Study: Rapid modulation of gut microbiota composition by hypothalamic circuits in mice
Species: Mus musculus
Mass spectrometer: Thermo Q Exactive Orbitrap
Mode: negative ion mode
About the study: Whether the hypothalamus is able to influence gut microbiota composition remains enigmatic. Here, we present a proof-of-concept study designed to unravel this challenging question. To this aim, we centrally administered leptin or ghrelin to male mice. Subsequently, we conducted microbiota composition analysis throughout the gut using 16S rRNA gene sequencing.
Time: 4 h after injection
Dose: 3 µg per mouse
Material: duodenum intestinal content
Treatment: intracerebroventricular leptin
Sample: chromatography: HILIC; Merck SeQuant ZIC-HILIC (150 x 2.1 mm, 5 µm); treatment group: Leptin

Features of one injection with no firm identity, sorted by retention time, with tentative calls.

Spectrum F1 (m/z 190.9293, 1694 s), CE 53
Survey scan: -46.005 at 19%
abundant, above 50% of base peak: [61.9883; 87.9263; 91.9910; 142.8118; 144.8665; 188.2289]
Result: Reads as inorganic or metal-containing ion. This scan alone may not settle the call.

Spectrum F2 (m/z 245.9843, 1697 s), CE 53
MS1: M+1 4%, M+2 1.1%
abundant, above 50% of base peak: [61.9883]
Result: Ranked ion formulas (unconfirmed): C4H9NO7PS- (72% of fragment height).

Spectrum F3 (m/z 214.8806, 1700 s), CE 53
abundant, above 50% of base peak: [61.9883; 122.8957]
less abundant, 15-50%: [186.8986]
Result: Reads as inorganic or metal-containing ion.
